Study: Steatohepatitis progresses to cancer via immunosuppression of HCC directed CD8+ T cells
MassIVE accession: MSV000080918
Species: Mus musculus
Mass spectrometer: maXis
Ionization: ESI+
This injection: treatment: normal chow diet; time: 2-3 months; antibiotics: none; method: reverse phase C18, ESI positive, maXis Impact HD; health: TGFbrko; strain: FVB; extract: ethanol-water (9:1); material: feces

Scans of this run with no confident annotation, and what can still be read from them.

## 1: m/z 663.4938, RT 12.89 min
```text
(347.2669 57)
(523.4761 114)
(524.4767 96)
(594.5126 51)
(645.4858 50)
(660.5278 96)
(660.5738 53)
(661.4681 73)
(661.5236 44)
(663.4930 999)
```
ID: Composition C36H72O8P+; not identified further. A better scan would help confirm this.

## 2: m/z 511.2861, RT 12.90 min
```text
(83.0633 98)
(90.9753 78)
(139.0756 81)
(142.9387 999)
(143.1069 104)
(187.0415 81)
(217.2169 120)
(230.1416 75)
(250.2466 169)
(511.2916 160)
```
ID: Fragments with one fitting formula: 143.1069 C8H15O2+, 139.0756 C8H11O2+. No formula scored well. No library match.

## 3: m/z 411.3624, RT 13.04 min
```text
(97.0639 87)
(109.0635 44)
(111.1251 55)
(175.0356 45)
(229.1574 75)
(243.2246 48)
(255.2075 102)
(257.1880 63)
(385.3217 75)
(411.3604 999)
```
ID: Ion formula probably C29H47O+. A better scan would help confirm this.

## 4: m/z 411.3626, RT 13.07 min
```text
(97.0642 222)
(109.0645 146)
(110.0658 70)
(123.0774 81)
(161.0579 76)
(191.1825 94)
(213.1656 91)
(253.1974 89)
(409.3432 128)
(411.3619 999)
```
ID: Ion formula probably C29H47O+.

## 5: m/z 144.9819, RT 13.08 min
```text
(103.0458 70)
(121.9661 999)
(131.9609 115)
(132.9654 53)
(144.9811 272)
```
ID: Likely inorganic or metal-containing ion.

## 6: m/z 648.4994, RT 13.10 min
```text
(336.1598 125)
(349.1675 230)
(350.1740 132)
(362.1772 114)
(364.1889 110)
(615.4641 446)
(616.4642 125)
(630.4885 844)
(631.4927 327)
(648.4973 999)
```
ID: Ion formula probably C42H66NO4+.
Assigned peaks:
648.4973 C42H66NO4+ (precursor)
630.4885 C42H64NO3+ (loss of H2O)
615.4641 C41H61NO3+•
364.1889 C23H26NO3+
350.1740 C22H24NO3+
349.1675 C22H23NO3+•
336.1598 C21H22NO3+

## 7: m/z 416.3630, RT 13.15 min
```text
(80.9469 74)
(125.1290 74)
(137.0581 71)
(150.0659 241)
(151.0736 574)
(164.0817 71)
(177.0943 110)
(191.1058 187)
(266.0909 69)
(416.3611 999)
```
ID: Tentative formulas, best first: C26H46N3O+, score 0.10. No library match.

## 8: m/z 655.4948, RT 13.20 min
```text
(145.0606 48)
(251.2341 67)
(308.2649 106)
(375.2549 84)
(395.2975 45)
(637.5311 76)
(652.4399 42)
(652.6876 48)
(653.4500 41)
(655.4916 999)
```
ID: Fragments with one fitting formula: 145.0606 C5H9N2O3+. No formula scored well. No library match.

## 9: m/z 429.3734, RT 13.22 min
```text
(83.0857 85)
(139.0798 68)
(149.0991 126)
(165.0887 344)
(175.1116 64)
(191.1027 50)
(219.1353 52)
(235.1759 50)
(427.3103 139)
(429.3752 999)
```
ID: Fragments with one fitting formula: 83.0857 C6H11+. No formula scored well. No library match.

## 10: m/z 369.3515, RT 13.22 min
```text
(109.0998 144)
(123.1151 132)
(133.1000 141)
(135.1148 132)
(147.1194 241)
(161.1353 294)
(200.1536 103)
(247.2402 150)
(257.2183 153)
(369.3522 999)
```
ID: Composition C27H45+; not identified further.

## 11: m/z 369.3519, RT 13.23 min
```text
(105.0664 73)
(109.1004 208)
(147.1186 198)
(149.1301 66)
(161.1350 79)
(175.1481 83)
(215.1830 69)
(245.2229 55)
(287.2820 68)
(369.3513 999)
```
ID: Ion formula probably C27H45+.

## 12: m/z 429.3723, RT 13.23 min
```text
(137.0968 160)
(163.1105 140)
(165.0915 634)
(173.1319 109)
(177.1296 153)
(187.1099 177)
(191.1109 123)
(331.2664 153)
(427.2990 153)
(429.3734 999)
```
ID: Composition C29H49O2+; not identified further.

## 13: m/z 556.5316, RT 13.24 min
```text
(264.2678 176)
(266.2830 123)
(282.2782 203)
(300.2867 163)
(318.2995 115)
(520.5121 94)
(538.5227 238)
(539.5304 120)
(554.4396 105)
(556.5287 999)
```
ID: Composition C34H70NO4+; not identified further. A better scan would help confirm this.

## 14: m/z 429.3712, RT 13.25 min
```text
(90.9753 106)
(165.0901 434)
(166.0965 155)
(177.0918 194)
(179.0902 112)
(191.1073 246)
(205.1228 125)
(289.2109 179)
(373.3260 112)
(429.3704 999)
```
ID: Ion formula probably C29H49O2+.

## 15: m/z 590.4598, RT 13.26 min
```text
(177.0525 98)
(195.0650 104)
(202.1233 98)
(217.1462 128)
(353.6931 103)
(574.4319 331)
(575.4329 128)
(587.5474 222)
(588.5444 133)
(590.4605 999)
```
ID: No formula scored well. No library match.

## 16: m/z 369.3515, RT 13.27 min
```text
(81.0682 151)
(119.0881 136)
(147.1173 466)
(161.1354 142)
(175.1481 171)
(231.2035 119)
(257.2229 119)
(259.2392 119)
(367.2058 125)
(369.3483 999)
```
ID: Fragments with one fitting formula: 147.1173 C11H15+. No formula scored well. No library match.

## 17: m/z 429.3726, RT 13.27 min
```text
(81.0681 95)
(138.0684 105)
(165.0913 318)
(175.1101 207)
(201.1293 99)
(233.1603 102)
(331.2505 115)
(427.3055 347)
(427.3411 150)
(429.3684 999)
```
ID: Fragments with one fitting formula: 165.0913 C10H13O2+. No formula scored well. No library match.

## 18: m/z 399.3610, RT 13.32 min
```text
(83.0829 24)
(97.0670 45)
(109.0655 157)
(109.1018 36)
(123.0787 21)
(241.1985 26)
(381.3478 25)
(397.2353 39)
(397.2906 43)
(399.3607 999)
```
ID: Composition C28H47O+; not identified further. A better scan would help confirm this.

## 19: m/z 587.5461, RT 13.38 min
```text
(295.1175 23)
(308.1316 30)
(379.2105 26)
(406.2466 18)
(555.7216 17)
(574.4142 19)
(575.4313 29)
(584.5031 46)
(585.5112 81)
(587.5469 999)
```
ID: Ion formula probably C36H72N2NaO2+. Another ion of the same compound would help confirm this.

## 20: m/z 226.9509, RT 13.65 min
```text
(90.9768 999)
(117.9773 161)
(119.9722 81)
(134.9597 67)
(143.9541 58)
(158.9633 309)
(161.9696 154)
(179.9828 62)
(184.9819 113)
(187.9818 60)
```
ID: Likely inorganic or metal-containing ion.

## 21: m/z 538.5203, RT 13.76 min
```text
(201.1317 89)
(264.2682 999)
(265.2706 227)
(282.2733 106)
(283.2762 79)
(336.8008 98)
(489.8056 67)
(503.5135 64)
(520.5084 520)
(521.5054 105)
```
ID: Probably Cer 34:1;O2, C34H67NO3, as [M+H]+.
Assigned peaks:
520.5084 C34H66NO2+ (loss of H2O)
264.2682 C18H34N+

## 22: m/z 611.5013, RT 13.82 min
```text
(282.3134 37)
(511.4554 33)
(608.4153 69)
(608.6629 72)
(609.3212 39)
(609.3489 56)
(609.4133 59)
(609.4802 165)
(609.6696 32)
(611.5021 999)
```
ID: Ion formula probably C40H67O4+. A better scan would help confirm this.

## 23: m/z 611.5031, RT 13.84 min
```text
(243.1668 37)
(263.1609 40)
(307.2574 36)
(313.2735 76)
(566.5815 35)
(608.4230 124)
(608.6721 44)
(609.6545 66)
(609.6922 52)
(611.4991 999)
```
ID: Ion formula probably C40H67O4+. A better scan would help confirm this.

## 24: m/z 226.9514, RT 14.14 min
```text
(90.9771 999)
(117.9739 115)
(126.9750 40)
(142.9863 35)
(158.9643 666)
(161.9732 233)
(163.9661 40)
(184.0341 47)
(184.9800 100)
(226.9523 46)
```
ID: Likely inorganic or metal-containing ion.

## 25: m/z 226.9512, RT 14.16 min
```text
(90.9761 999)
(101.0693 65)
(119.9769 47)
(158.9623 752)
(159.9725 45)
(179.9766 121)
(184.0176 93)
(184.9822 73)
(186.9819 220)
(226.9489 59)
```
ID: Likely inorganic or metal-containing ion.

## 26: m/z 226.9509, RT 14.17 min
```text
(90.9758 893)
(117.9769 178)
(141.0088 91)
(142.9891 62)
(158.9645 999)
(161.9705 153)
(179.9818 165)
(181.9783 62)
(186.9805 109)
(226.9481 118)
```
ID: Likely inorganic or metal-containing ion.

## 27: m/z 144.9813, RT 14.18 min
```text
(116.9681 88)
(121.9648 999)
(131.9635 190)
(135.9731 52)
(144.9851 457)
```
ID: Likely inorganic or metal-containing ion. A better scan would help confirm this.

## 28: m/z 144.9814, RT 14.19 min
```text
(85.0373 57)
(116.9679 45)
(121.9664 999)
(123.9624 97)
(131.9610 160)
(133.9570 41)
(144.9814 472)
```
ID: Likely inorganic or metal-containing ion.

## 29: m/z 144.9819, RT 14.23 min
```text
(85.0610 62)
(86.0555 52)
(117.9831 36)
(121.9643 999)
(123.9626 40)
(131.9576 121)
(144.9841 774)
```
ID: Likely inorganic or metal-containing ion.

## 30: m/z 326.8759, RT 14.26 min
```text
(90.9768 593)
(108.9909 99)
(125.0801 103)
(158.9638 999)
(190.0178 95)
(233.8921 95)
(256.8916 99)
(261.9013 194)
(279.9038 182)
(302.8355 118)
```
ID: Likely inorganic or metal-containing ion.

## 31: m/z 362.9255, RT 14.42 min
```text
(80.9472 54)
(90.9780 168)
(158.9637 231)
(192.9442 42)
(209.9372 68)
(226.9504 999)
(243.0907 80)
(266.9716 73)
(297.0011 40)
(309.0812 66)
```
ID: Likely inorganic or metal-containing ion.

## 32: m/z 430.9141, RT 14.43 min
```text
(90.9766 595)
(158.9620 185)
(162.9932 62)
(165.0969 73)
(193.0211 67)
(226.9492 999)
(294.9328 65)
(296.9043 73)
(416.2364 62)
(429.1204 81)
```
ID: Likely inorganic or metal-containing ion.

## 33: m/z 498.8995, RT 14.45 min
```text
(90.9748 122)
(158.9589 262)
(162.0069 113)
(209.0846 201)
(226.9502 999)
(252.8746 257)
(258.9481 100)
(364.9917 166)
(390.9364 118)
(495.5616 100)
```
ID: Likely inorganic or metal-containing ion.

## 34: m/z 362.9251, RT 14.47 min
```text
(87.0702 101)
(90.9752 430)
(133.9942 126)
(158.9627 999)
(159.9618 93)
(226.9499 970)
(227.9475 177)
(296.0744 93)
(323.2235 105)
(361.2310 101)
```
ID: Likely inorganic or metal-containing ion.
